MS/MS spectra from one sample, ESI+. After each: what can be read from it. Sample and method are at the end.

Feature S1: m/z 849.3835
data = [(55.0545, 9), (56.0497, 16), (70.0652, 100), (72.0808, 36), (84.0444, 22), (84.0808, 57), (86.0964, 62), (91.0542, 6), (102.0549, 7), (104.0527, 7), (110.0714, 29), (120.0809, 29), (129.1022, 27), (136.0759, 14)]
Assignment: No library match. Formula: undetermined. Low-mass fragments fit 136.0759 C8H10NO+, 110.0714 C5H8N3+, 102.0549 C4H8NO2+, 91.0542 C7H7+, 86.0964 C5H12N+, 84.0808 C5H10N+, 84.0444 C4H6NO+, 72.0808 C4H10N+, 70.0652 C4H8N+, 56.0497 C3H6N+, 55.0545 C4H7+. RT 5.2 min.

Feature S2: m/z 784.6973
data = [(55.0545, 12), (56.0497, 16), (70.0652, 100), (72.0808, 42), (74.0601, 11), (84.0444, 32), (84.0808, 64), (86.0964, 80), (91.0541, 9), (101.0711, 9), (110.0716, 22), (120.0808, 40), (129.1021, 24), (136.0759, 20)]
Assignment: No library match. Formula: undetermined. Low-mass fragments fit 136.0759 C8H10NO+, 110.0716 C5H8N3+, 101.0711 C4H9N2O+, 91.0541 C7H7+, 86.0964 C5H12N+, 84.0808 C5H10N+, 84.0444 C4H6NO+, 74.0601 C3H8NO+, 72.0808 C4H10N+, 70.0652 C4H8N+, 56.0497 C3H6N+, 55.0545 C4H7+. RT 5.3 min.

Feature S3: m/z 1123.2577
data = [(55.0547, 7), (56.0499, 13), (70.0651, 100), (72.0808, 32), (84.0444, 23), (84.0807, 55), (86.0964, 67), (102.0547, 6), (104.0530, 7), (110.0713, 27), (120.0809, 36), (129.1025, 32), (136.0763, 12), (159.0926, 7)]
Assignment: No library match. Formula: undetermined. Low-mass fragments fit 110.0713 C5H8N3+, 102.0547 C4H8NO2+, 86.0964 C5H12N+, 84.0807 C5H10N+, 84.0444 C4H6NO+, 72.0808 C4H10N+, 70.0651 C4H8N+, 56.0499 C3H6N+, 55.0547 C4H7+. RT 5.3 min.

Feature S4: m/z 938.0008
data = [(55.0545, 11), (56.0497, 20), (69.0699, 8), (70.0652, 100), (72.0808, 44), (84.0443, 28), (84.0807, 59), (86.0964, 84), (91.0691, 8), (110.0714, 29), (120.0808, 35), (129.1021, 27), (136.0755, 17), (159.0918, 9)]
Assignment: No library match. Formula: undetermined. Low-mass fragments fit 159.0918 C10H11N2+, 136.0755 C8H10NO+, 110.0714 C5H8N3+, 86.0964 C5H12N+, 84.0807 C5H10N+, 84.0443 C4H6NO+, 72.0808 C4H10N+, 70.0652 C4H8N+, 69.0699 C5H9+, 56.0497 C3H6N+, 55.0545 C4H7+. RT 5.3 min.

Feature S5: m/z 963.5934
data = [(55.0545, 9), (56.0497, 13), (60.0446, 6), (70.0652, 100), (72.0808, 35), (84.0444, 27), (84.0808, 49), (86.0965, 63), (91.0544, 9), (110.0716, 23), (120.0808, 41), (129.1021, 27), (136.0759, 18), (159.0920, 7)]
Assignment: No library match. Formula: undetermined. Low-mass fragments fit 159.0920 C10H11N2+, 136.0759 C8H10NO+, 110.0716 C5H8N3+, 91.0544 C7H7+, 86.0965 C5H12N+, 84.0808 C5H10N+, 84.0444 C4H6NO+, 72.0808 C4H10N+, 70.0652 C4H8N+, 60.0446 C2H6NO+, 56.0497 C3H6N+, 55.0545 C4H7+. RT 5.3 min.

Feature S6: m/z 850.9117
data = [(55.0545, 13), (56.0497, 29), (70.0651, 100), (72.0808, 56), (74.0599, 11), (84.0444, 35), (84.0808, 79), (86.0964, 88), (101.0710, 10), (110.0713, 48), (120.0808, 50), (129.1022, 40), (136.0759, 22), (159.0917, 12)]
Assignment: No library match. Formula: undetermined. Low-mass fragments fit 159.0917 C10H11N2+, 136.0759 C8H10NO+, 110.0713 C5H8N3+, 101.0710 C4H9N2O+, 86.0964 C5H12N+, 84.0808 C5H10N+, 84.0444 C4H6NO+, 74.0599 C3H8NO+, 72.0808 C4H10N+, 70.0651 C4H8N+, 56.0497 C3H6N+, 55.0545 C4H7+. RT 5.3 min.

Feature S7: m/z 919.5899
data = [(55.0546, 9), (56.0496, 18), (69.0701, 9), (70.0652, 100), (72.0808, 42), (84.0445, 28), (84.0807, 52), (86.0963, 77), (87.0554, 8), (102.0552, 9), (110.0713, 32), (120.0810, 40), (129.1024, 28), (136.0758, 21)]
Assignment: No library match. Formula: undetermined. Low-mass fragments fit 136.0758 C8H10NO+, 110.0713 C5H8N3+, 102.0552 C4H8NO2+, 87.0554 C3H7N2O+, 86.0963 C5H12N+, 84.0807 C5H10N+, 84.0445 C4H6NO+, 72.0808 C4H10N+, 70.0652 C4H8N+, 69.0701 C5H9+, 56.0496 C3H6N+, 55.0546 C4H7+. RT 5.3 min.

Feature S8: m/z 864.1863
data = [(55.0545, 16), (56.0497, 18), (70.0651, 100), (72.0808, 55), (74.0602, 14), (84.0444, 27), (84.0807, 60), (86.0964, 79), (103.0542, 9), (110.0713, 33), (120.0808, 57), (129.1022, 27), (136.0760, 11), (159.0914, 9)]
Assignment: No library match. Formula: undetermined. Low-mass fragments fit 159.0914 C10H11N2+, 136.0760 C8H10NO+, 110.0713 C5H8N3+, 103.0542 C8H7+, 86.0964 C5H12N+, 84.0807 C5H10N+, 84.0444 C4H6NO+, 74.0602 C3H8NO+, 72.0808 C4H10N+, 70.0651 C4H8N+, 56.0497 C3H6N+, 55.0545 C4H7+. RT 5.3 min.

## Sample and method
Sample origin: Mus musculus
Instrument: Q Exactive
Study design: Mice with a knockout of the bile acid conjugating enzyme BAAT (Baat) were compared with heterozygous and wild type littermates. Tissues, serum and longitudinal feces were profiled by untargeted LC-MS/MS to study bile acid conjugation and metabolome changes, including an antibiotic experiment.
Extract: 70% methanol
Material: liver
Title: BAAT knockout mouse metabolome
